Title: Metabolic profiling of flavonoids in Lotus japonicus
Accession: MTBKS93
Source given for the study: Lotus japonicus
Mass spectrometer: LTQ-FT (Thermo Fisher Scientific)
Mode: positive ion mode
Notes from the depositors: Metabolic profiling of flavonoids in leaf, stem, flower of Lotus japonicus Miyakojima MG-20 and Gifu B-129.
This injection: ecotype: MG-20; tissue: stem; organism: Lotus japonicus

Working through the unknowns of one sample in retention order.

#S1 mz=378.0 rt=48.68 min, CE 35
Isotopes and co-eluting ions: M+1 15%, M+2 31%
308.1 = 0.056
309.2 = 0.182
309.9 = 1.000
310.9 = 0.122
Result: Best ion formula, uncertain: C15H17Cl3N3O2+. The selected precursor is its M+2 isotope peak.

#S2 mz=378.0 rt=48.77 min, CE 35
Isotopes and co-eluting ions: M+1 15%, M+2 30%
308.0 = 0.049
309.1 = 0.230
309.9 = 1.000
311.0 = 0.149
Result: Best ion formula, uncertain: C15H17Cl3N3O2+. The selected precursor is its M+2 isotope peak.

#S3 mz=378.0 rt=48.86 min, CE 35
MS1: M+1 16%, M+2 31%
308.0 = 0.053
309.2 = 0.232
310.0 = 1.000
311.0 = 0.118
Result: Best ion formula, uncertain: C15H17Cl3N3O2+. The selected precursor is its M+2 isotope peak.

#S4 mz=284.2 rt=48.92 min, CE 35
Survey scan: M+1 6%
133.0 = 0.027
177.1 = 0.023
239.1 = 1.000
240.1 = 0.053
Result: Best ion formula, uncertain: C12H30NO6+. The call may need more than this one scan.

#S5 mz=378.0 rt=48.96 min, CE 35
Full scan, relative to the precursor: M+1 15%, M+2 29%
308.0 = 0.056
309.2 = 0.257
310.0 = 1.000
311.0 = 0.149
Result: Best ion formula, uncertain: C15H17Cl3N3O2+. The selected precursor is its M+2 isotope peak.

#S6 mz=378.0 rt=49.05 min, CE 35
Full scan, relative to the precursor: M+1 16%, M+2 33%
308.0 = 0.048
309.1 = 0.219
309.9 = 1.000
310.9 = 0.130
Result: Best ion formula, uncertain: C15H17Cl3N3O2+. The selected precursor is its M+2 isotope peak.

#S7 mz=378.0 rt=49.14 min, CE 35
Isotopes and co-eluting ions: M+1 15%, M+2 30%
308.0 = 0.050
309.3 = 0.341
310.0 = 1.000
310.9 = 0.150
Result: Best ion formula, uncertain: C15H17Cl3N3O2+. The selected precursor is its M+2 isotope peak.

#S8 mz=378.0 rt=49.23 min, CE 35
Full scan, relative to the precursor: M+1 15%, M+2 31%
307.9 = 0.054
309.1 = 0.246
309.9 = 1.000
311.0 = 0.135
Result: Best ion formula, uncertain: C15H17Cl3N3O2+. The selected precursor is its M+2 isotope peak.

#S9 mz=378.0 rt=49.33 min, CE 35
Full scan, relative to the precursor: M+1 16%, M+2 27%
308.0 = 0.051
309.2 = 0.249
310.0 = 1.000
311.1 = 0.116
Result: Best ion formula, uncertain: C15H17Cl3N3O2+. The selected precursor is its M+2 isotope peak.

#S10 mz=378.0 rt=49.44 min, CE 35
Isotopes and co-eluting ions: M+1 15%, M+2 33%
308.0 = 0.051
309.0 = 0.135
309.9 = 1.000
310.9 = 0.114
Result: Best ion formula, uncertain: C15H17Cl3N3O2+. The selected precursor is its M+2 isotope peak.

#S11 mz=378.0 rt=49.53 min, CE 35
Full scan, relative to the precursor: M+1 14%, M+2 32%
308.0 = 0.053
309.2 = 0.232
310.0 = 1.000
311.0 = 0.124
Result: Best ion formula, uncertain: C15H17Cl3N3O2+. The selected precursor is its M+2 isotope peak.

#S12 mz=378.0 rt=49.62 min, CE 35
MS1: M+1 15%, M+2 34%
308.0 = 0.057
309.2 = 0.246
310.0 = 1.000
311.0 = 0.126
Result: Best ion formula, uncertain: C15H17Cl3N3O2+. The selected precursor is its M+2 isotope peak.

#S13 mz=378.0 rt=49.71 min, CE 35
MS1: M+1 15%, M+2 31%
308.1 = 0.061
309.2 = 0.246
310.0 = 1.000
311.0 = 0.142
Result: [M+H]+ of C15H16Cl3N3O2, probably Prochloraz, CCCN(CCOc1c(Cl)cc(Cl)cc1Cl)C(=O)n1ccnc1. The selected precursor is its M+2 isotope peak. (p = 0.87)

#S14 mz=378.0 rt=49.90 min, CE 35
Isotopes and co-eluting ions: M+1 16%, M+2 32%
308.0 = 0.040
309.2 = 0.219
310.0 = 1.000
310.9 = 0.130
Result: Best ion formula, uncertain: C15H17Cl3N3O2+. The selected precursor is its M+2 isotope peak.

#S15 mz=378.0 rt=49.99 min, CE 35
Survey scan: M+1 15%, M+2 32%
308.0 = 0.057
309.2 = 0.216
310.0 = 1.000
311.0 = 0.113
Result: Best ion formula, uncertain: C15H17Cl3N3O2+. The selected precursor is its M+2 isotope peak.

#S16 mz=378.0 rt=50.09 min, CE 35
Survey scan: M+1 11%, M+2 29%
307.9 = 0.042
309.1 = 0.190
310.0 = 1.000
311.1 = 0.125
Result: [M+H]+ of C15H16Cl3N3O2; best candidate, uncertain: Prochloraz, CCCN(CCOc1c(Cl)cc(Cl)cc1Cl)C(=O)n1ccnc1. The selected precursor is its M+2 isotope peak. (p = 0.62)

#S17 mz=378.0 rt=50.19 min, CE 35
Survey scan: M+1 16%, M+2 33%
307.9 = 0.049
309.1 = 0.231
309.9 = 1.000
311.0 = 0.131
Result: Best ion formula, uncertain: C15H17Cl3N3O2+. The selected precursor is its M+2 isotope peak.

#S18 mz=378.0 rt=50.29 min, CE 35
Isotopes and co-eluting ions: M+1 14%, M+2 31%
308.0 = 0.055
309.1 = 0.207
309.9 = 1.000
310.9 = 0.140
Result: Best ion formula, uncertain: C15H17Cl3N3O2+. The selected precursor is its M+2 isotope peak.

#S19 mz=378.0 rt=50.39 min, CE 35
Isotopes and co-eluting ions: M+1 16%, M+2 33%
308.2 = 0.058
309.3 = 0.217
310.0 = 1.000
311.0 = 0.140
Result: [M+H]+ of C15H16Cl3N3O2, probably Prochloraz, CCCN(CCOc1c(Cl)cc(Cl)cc1Cl)C(=O)n1ccnc1. Likely class: Phenol ethers. The selected precursor is its M+2 isotope peak. (p = 0.84)

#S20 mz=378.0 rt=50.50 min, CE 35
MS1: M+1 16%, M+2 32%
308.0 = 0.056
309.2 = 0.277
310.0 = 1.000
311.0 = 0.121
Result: [M+H]+ of C15H16Cl3N3O2, probably Prochloraz, CCCN(CCOc1c(Cl)cc(Cl)cc1Cl)C(=O)n1ccnc1. The selected precursor is its M+2 isotope peak. (p = 0.84)

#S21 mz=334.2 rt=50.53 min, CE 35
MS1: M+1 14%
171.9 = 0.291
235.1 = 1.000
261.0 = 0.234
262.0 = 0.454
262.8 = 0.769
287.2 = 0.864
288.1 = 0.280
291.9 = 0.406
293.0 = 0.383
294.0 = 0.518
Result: Best ion formula, uncertain: C15H28NO7+. The call may need more than this one scan.

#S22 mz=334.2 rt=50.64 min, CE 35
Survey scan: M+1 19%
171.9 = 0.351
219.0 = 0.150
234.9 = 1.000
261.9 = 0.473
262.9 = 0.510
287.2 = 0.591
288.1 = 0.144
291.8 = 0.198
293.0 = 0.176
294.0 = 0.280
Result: Best ion formula, uncertain: C15H28NO7+. The call may need more than this one scan.

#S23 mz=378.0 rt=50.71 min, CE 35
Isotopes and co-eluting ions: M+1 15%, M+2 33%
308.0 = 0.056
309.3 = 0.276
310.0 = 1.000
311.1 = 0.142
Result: Best ion formula, uncertain: C15H17Cl3N3O2+. The selected precursor is its M+2 isotope peak.

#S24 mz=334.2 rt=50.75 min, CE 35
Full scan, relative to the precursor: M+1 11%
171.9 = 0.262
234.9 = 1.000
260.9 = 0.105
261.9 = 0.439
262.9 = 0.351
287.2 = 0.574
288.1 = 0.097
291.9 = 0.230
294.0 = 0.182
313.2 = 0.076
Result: Best ion formula, uncertain: C15H28NO7+. The call may need more than this one scan.

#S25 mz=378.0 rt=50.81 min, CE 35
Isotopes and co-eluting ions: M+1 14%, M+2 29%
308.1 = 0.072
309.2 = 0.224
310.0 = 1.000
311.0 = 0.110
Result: C15H16Cl3N3O2, seen as [M+H]+; assigned to Prochloraz, CCCN(CCOc1c(Cl)cc(Cl)cc1Cl)C(=O)n1ccnc1. The selected precursor is its M+2 isotope peak. (p = 0.90)

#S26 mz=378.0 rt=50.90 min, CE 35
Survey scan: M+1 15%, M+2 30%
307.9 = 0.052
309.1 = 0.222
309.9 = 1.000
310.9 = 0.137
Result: Best ion formula, uncertain: C15H17Cl3N3O2+. The selected precursor is its M+2 isotope peak.

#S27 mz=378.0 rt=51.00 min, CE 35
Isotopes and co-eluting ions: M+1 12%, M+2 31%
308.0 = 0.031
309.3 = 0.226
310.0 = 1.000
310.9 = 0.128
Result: Best ion formula, uncertain: C15H17Cl3N3O2+. The selected precursor is its M+2 isotope peak.
